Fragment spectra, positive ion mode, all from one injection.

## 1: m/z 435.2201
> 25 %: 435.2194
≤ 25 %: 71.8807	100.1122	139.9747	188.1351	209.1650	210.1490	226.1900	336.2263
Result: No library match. No confident formula. Low-mass fragments fit 100.1122 C6H14N+. tR 180 s.

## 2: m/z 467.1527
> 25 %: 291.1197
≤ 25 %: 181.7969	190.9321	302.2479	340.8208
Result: Tentative composition C20H28NaO11+. tR 270 s.
Assigned peaks: 291.1197 C14H20NaO5+ loss of C6H8O6

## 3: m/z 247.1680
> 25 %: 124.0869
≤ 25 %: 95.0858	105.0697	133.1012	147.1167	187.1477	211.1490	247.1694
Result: Tentative composition C16H23O2+. tR 339 s.

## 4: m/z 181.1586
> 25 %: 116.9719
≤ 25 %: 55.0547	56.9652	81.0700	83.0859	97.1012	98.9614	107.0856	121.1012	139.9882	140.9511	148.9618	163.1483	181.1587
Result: The ion is C12H21O+. This ion alone may not settle the call. Much of the strong signal is not assigned to this ion. tR 294 s.

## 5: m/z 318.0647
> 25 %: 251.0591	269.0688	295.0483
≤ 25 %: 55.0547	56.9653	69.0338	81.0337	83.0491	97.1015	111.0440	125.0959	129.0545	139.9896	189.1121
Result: Reads as metal adduct ion. tR 183 s.

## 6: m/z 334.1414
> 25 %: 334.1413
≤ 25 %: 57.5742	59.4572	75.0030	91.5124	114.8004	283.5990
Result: The ion is C19H21NNaO3+. This ion alone may not settle the call. tR 347 s.

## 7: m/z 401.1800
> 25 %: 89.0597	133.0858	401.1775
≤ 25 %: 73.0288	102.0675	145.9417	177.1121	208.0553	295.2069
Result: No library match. Ranked ion formulas (unconfirmed): C19H29O9+ (79% of fragment height). If right, neutral C19H28O9, [M+H]+. If C19H29O9+: main product ions: 177.1121 C8H17O4+, 133.0858 C6H13O3+, 89.0597 C4H9O2+, 73.0288 C3H5O2+. tR 196 s.

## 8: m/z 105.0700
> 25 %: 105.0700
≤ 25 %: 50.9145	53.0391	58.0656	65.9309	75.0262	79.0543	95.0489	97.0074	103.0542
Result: The ion is C8H9+. tR 233 s.

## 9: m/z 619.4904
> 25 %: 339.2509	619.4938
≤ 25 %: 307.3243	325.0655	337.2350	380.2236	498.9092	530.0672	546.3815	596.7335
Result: Tentative composition C36H68NaO6+. tR 553 s.
Assigned peaks: 337.2350 C18H34NaO4+; 339.2509 C18H36NaO4+; 619.4938 C36H68NaO6+ (precursor)

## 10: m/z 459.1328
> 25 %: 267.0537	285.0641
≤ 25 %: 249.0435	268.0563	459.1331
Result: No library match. Ranked ion formulas (unconfirmed): C21H23N4O6S+ (100% of fragment height). tR 234 s.

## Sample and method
Organism or sample type: Homo sapiens
Mass spectrometer: Q Exactive
Study design: Human blood plasma metabolomics from healthy volunteers studied under sleep conditions: baseline versus sleep-deprived/restricted (SCD) across two visits. Plasma was sampled at several times of day.
Sampling clock time: 11:15
Method: C18 positive mode Q Exactive
Extract: methanol-water (4:1)
Material: blood plasma
Time: Visit1
Clinical group: sleep deprivation
Project: ONR Primary - Human-Plasma
Repository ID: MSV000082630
